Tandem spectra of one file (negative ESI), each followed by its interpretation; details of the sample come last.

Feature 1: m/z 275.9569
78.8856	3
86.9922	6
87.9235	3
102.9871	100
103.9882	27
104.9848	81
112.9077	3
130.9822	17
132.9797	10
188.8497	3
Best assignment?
Likely inorganic or metal-containing ion. Confidence 0.80. It comes off at 1.1 min. Collision energy 60.

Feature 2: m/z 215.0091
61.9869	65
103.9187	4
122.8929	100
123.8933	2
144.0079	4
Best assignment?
Likely inorganic or metal-containing ion. Confidence 0.80. It comes off at 0.7 min. Collision energy 60.

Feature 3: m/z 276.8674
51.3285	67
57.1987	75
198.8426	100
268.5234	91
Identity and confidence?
Likely inorganic or metal-containing ion. This scan alone may not settle the call. Confidence 0.78. It comes off at 1.0 min. Collision energy 60.

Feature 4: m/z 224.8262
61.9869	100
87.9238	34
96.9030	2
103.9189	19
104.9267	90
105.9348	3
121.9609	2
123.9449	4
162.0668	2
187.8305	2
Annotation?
Likely inorganic or metal-containing ion. Confidence 0.80. It comes off at 1.0 min. Collision energy 60.

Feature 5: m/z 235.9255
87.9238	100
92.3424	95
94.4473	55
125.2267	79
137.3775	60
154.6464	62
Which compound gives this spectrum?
Likely inorganic or metal-containing ion. This scan alone may not settle the call. Confidence 0.78. It comes off at 0.8 min. Collision energy 60.

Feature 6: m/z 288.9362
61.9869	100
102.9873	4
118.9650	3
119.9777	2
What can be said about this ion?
Likely inorganic or metal-containing ion. Confidence 0.80. It comes off at 1.1 min. Collision energy 60.

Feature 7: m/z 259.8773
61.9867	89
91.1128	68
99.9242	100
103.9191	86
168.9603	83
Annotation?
Likely inorganic or metal-containing ion. Confidence 0.65. It comes off at 0.9 min. Collision energy 60.

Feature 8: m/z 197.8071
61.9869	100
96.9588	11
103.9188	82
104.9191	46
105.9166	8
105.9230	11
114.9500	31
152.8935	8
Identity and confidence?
Likely inorganic or metal-containing ion. Confidence 0.80. It comes off at 1.0 min. Collision energy 60.

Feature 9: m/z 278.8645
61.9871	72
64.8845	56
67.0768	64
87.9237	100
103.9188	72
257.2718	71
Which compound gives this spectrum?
Likely inorganic or metal-containing ion. Confidence 0.65. It comes off at 0.9 min. Collision energy 60.

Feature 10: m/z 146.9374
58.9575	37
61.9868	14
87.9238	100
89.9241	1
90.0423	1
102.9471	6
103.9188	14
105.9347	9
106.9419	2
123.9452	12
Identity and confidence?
Likely inorganic or metal-containing ion. Confidence 0.80. It comes off at 0.9 min. Collision energy 60.

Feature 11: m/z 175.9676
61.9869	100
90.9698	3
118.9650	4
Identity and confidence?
Likely inorganic or metal-containing ion. Confidence 0.80. It comes off at 1.1 min. Collision energy 60.

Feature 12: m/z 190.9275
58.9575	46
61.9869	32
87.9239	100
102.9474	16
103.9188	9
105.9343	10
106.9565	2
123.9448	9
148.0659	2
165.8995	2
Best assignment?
Likely inorganic or metal-containing ion. Confidence 0.80. It comes off at 1.1 min. Collision energy 60.

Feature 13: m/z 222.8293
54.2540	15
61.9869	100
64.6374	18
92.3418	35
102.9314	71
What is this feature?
Likely inorganic or metal-containing ion. This scan alone may not settle the call. Confidence 0.78. It comes off at 0.8 min. Collision energy 60.

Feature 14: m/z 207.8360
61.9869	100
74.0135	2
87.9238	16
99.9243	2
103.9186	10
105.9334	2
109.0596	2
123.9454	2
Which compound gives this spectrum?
Likely inorganic or metal-containing ion. Confidence 0.80. The spectrum may be mixed. It comes off at 0.9 min. Collision energy 60.

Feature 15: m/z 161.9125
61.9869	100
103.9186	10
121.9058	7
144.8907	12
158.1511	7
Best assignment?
Likely inorganic or metal-containing ion. This scan alone may not settle the call. Confidence 0.78. It comes off at 0.9 min. Collision energy 60.

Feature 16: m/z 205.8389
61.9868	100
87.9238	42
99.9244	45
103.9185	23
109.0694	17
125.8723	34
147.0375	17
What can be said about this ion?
Likely inorganic or metal-containing ion. This scan alone may not settle the call. Confidence 0.78. It comes off at 0.9 min. Collision energy 60.

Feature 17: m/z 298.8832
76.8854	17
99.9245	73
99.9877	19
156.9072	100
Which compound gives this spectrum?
Likely inorganic or metal-containing ion. Confidence 0.65. It comes off at 1.2 min. Collision energy 60.

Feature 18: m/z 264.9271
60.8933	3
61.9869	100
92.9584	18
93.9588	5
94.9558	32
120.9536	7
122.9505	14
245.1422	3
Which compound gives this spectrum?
Likely inorganic or metal-containing ion. Confidence 0.80. It comes off at 1.2 min. Collision energy 60.

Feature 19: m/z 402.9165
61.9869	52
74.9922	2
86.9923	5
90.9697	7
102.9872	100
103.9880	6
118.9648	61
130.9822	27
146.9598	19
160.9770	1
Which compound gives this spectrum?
Likely inorganic or metal-containing ion. Confidence 0.80. It comes off at 1.1 min. Collision energy 60.

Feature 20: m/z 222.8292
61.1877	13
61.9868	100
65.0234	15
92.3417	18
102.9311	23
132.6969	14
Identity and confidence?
Likely inorganic or metal-containing ion. This scan alone may not settle the call. Confidence 0.78. It comes off at 1.0 min. Collision energy 60.

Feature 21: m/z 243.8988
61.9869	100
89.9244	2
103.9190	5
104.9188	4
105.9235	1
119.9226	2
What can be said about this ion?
Likely inorganic or metal-containing ion. This scan alone may not settle the call. Confidence 0.78. It comes off at 1.0 min. Collision energy 60.

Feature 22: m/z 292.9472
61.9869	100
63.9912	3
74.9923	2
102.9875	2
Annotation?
Likely inorganic or metal-containing ion. Confidence 0.80. It comes off at 1.2 min. Collision energy 60.

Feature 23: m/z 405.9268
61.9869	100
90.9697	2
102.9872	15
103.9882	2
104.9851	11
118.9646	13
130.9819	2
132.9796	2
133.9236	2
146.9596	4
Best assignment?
Likely inorganic or metal-containing ion. Confidence 0.80. It comes off at 1.2 min. Collision energy 60.

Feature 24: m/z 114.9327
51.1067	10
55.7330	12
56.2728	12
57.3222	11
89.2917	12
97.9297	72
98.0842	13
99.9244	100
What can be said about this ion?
Likely inorganic or metal-containing ion. This scan alone may not settle the call. Confidence 0.78. It comes off at 0.8 min. Collision energy 60.

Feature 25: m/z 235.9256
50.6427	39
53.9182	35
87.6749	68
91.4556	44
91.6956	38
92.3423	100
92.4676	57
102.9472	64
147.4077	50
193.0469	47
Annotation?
Likely inorganic or metal-containing ion. This scan alone may not settle the call. Confidence 0.78. It comes off at 1.0 min. Collision energy 60.

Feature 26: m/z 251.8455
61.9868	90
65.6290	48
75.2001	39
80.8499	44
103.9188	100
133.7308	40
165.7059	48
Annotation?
Likely inorganic or metal-containing ion. This scan alone may not settle the call. Confidence 0.78. It comes off at 0.9 min. Collision energy 60.

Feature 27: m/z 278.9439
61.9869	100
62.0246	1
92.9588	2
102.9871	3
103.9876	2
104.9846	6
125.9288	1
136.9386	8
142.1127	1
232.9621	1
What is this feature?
Likely inorganic or metal-containing ion. Confidence 0.80. It comes off at 1.1 min. Collision energy 60.

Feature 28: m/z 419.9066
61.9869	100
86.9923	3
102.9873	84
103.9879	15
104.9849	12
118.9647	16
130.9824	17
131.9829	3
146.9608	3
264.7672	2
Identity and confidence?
Likely inorganic or metal-containing ion. Confidence 0.80. It comes off at 1.1 min. Collision energy 60.

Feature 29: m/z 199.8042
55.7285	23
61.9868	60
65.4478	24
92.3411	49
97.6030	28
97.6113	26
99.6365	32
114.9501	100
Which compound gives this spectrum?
Likely inorganic or metal-containing ion. This scan alone may not settle the call. Confidence 0.78. It comes off at 1.0 min. Collision energy 60.

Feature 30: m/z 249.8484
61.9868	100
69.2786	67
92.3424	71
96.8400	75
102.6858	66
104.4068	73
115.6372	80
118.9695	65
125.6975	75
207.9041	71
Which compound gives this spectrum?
Likely inorganic or metal-containing ion. This scan alone may not settle the call. Confidence 0.78. It comes off at 1.0 min. Collision energy 60.

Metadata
Organism or sample type: Rattus norvegicus
Instrument: Thermo Q Exactive Orbitrap
Treatment: Rhododendron molle extract
Material: feces
Health: CCl4-induced liver fibrosis
Dose: 0.315 g/kg body weight
Time: 2 weeks
Run details: chromatography: Reversed phase; ACQUITY UPLC HSS T3 (100 x 2.1mm, 1.8um)
Project: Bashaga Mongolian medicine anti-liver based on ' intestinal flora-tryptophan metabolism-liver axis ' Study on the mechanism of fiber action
